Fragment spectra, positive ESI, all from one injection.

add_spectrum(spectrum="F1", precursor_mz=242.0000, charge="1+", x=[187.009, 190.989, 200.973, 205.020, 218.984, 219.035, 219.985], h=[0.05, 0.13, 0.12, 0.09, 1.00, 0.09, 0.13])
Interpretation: Likely inorganic or metal-containing ion. Elutes at 0.7 min.

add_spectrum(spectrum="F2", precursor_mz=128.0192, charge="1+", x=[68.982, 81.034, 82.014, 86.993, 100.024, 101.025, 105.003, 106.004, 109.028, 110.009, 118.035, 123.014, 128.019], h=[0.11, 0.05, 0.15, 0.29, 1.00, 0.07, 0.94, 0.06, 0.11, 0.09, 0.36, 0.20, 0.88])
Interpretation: Likely magnesium adduct ion: MgC3H6NO3+. Elutes at 0.8 min.

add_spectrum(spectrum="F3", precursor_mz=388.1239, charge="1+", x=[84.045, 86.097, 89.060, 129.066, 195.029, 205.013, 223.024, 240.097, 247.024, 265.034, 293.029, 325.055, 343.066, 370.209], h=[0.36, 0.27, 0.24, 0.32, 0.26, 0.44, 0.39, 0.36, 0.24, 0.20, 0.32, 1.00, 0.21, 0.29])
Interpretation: Neutral losses: C2H7N to 343.066. Low-mass fragments fit 129.066 C5H9N2O2+, 89.060 C4H9O2+, 86.097 C5H12N+, 84.045 C4H6NO+. Commonly read as 89.060 (polyethylene glycol unit), 86.097 (leucine or isoleucine immonium), 84.045 (glutamate or glutamine fragment), though other structures fit. No confident formula. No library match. Elutes at 0.6 min.

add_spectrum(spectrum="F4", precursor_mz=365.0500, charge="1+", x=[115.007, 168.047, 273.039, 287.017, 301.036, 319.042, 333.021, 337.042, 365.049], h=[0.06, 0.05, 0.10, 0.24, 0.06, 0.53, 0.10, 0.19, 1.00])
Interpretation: C14H14NaO10+; most likely C14H14O10 as [M+Na]+. No structure assigned. Another ion of the same compound would help confirm this. Elutes at 0.7 min.
Peaks: m/z 273.039 C14H9O6+ (loss of H5NaO4); m/z 287.017 C12H8NaO7+ (loss of C2H6O3); m/z 319.042 C13H12NaO8+ (loss of CH2O2); m/z 333.021 C13H10NaO9+ (loss of CH4O); m/z 365.049 C14H14NaO10+ precursor

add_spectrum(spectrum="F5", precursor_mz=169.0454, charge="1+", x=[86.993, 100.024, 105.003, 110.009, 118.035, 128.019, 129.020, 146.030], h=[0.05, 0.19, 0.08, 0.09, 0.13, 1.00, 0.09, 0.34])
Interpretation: Likely magnesium adduct ion: MgC5H9N2O3+. This scan alone may not settle the call. Elutes at 0.6 min.

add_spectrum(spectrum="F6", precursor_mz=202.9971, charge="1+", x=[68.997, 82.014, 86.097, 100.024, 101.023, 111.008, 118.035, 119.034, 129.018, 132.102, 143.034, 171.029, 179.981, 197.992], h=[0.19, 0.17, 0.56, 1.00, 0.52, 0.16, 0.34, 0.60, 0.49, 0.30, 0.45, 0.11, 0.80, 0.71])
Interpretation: Low-mass fragments fit 111.008 C5H3O3+. No confident formula. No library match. Elutes at 0.7 min.

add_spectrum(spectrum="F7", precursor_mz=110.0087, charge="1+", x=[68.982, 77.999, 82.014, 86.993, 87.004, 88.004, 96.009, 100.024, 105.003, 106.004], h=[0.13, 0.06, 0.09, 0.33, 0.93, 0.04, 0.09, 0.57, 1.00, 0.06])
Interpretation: Likely magnesium adduct ion: MgC3H4NO2+. Elutes at 0.8 min.

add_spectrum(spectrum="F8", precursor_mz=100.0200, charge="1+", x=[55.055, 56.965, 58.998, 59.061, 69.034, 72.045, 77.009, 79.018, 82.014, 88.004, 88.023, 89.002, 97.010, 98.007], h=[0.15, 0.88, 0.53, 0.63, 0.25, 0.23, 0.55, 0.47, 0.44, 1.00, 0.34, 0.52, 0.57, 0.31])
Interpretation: No confident formula. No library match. Elutes at 0.8 min.

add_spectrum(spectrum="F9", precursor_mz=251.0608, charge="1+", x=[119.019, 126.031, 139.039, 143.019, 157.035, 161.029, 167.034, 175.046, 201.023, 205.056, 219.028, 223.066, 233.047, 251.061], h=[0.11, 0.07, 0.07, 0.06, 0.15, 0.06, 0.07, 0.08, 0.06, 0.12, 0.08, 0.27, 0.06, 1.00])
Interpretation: Neutral losses: CO to 223.066, CH2O2 to 205.056, C5H8O4 to 119.019. No confident formula. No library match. Elutes at 0.7 min.

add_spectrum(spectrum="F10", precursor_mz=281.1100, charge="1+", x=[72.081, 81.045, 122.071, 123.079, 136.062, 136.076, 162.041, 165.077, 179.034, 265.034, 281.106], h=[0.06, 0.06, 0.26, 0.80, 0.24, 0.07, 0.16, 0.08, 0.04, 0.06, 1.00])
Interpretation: Low-mass fragments fit 81.045 C4H5N2+, 72.081 C4H10N+. No confident formula. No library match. Elutes at 0.6 min.

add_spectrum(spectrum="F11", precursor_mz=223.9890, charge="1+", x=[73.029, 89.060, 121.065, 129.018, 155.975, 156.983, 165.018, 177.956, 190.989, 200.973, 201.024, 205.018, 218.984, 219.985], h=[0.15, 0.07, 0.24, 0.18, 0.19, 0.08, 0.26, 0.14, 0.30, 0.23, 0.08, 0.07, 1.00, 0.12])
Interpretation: Likely inorganic or metal-containing ion. This scan alone may not settle the call. Elutes at 0.7 min.

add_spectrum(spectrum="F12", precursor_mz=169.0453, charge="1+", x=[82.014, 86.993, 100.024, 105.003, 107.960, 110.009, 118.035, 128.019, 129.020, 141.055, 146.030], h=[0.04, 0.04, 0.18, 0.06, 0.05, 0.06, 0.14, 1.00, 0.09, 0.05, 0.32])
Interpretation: Likely magnesium adduct ion: MgC5H9N2O3+. Elutes at 0.8 min.

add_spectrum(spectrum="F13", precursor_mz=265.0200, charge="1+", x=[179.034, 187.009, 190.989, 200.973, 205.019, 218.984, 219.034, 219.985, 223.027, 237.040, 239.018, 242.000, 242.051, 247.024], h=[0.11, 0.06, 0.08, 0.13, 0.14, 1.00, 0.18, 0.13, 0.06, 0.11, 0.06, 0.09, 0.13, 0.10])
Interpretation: Likely inorganic or metal-containing ion. This scan alone may not settle the call. Elutes at 0.6 min.

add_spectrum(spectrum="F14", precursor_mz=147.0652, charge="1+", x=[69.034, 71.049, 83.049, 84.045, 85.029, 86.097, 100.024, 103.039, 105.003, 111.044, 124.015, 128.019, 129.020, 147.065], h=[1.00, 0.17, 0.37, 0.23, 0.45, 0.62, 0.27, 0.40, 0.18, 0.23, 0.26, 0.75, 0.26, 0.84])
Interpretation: Neutral losses: 2 H2O to 111.044, CH2O2 + H2O to 83.049. Low-mass fragments fit 103.039 C4H7O3+, 85.029 C4H5O2+, 84.045 C4H6NO+, 83.049 C5H7O+, 71.049 C4H7O+, 69.034 C4H5O+. Commonly read as 84.045 (glutamate or glutamine fragment), though other structures fit. No confident formula. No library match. Elutes at 0.8 min.

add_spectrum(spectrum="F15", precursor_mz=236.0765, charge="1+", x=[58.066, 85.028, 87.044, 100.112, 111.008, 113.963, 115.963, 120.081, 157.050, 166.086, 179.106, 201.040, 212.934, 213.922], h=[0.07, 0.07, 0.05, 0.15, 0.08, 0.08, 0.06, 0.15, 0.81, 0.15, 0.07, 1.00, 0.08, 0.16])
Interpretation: C8H14NO7+; most likely C8H10O7 as [M+NH4]+. No structure assigned. Elutes at 0.8 min.
Peaks: m/z 85.028 C4H5O2+; m/z 87.044 C4H7O2+; m/z 111.008 C5H3O3+; m/z 157.050 C7H9O4+ (loss of CH5NO3); m/z 201.040 C8H9O6+ (loss of H2O + NH3)

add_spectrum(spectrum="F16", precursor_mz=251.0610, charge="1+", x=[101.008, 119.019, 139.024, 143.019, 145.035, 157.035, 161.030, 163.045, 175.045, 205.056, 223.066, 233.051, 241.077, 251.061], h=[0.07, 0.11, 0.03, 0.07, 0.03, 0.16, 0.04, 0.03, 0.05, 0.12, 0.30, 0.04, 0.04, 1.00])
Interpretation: Neutral losses: H2O to 233.051, CO to 223.066, CH2O2 to 205.056, C5H8O4 to 119.019. No confident formula. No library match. Elutes at 0.3 min.

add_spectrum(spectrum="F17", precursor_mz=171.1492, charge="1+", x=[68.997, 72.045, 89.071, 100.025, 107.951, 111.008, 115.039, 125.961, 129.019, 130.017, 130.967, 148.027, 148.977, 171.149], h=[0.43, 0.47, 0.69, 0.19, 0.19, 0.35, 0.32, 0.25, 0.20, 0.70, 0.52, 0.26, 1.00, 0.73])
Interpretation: Tentative composition C9H19N2O+. Some main peaks are unassigned, so the spectrum may be mixed. Elutes at 0.8 min.

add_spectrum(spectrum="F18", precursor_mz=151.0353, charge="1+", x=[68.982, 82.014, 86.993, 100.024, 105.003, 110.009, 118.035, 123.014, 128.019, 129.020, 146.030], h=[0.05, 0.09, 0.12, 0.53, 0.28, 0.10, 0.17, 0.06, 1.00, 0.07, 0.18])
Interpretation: Likely magnesium adduct ion: MgC5H7N2O2+. Elutes at 0.7 min.

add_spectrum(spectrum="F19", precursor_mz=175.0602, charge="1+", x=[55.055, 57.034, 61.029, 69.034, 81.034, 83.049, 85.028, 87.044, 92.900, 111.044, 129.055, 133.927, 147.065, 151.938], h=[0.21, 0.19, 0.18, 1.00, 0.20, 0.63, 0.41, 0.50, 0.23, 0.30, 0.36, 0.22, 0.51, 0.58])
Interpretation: Neutral losses: CO to 147.065, CH2O2 to 129.055, CH2O2 + H2O to 111.044. Low-mass fragments fit 87.044 C4H7O2+, 85.028 C4H5O2+, 81.034 C5H5O+, 69.034 C4H5O+, 61.029 C2H5O2+, 57.034 C3H5O+, 55.055 C4H7+. No confident formula. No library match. Elutes at 0.8 min.

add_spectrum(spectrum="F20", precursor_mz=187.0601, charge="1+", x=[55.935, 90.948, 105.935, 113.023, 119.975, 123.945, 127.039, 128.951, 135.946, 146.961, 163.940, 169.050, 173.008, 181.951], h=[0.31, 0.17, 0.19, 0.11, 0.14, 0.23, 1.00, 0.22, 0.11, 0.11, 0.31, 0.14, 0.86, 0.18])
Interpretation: C8H11O5+; most likely C8H10O5 as [M+H]+. No structure assigned. Some main peaks are unassigned, so the spectrum may be mixed. Elutes at 0.9 min.

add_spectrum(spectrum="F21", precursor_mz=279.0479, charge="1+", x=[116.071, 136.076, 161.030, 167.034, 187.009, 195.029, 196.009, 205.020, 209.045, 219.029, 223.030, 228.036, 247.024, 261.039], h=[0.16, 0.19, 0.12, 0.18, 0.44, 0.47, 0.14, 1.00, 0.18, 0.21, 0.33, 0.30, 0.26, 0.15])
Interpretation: Tentative composition C13H11O7+. This scan alone may not settle the call. Some main peaks are unassigned, so the spectrum may be mixed. Elutes at 0.6 min.

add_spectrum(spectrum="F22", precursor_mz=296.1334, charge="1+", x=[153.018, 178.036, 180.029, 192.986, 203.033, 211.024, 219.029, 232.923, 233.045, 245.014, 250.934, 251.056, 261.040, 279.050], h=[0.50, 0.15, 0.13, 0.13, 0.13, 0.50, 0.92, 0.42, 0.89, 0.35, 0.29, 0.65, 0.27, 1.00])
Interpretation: No confident formula. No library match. Elutes at 0.8 min.

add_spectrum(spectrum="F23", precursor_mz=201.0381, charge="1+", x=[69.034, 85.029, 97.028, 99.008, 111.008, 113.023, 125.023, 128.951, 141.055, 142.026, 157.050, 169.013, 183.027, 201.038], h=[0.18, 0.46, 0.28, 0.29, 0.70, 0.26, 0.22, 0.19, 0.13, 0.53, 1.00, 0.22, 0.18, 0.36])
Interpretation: C8H9O6+; most likely C8H8O6 as [M+H]+. No structure assigned. Elutes at 0.9 min.
Peaks: m/z 69.034 C4H5O+; m/z 85.029 C4H5O2+; m/z 97.028 C5H5O2+; m/z 99.008 C4H3O3+; m/z 111.008 C5H3O3+ (loss of C3H6O3); m/z 113.023 C5H5O3+ (loss of C3H4O3); m/z 125.023 C6H5O3+ (loss of C2H4O3); m/z 142.026 C6H6O4+•; m/z 157.050 C7H9O4+ (loss of CO2); m/z 169.013 C7H5O5+ (loss of CH4O); m/z 201.038 C8H9O6+ precursor

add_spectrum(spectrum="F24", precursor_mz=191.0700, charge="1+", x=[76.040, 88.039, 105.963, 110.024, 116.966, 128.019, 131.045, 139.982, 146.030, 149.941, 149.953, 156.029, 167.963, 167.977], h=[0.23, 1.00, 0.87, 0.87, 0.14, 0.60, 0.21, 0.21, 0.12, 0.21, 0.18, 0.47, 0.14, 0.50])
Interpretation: Tentative composition C11H11O3+. May be an in-source fragment. Some main peaks are unassigned, so the spectrum may be mixed. Elutes at 0.9 min.

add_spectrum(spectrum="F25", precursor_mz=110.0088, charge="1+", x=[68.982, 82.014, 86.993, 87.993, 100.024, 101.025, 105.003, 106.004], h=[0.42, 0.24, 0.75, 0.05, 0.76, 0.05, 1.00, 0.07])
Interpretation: Likely magnesium adduct ion: MgC3H4NO2+. Elutes at 0.4 min.

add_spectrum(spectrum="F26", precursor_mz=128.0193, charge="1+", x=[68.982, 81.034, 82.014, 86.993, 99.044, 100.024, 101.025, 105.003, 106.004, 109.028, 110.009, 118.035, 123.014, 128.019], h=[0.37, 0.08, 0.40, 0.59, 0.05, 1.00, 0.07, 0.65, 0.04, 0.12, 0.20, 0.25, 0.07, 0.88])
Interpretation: Likely magnesium adduct ion: MgC3H6NO3+. Elutes at 0.4 min.

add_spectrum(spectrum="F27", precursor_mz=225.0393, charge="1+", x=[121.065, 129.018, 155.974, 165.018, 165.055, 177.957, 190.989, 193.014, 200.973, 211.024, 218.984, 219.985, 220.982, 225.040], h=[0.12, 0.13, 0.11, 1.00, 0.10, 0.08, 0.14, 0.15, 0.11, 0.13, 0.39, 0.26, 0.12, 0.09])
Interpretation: C10H9O6+; most likely C10H8O6 as [M+H]+. No structure assigned. Elutes at 0.8 min.
Peaks: m/z 129.018 C5H5O4+ (loss of C5H4O2); m/z 165.018 C8H5O4+ (loss of C2H4O2); m/z 193.014 C9H5O5+ (loss of CH4O); m/z 211.024 C9H7O6+ (loss of CH2); m/z 225.040 C10H9O6+ precursor

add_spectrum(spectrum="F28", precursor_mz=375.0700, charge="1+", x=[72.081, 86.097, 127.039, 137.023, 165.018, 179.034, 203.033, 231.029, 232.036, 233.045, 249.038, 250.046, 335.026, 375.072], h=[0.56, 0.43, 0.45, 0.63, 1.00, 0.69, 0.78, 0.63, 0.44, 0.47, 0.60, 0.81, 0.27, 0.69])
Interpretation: Low-mass fragments fit 86.097 C5H12N+, 72.081 C4H10N+. Commonly read as 86.097 (leucine or isoleucine immonium), though other structures fit. Ranked ion formulas (unconfirmed): C12H16N4O8P+, score 0.40. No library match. Elutes at 0.7 min.

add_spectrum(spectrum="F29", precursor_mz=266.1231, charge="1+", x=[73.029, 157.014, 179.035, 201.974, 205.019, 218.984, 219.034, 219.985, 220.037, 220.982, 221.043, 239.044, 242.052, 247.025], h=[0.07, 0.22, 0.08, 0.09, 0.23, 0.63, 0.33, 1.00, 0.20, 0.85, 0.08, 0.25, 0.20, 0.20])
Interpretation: Tentative composition C11H16N5O3+. This scan alone may not settle the call. Some main peaks are unassigned, so the spectrum may be mixed. Elutes at 0.8 min.

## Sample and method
Source given for the study: environmental samples
Acquired on: Q Exactive
Preparation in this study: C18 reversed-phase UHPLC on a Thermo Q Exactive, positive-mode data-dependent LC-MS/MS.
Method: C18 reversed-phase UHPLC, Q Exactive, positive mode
Project: EMP 500 Metabolomics
Keywords: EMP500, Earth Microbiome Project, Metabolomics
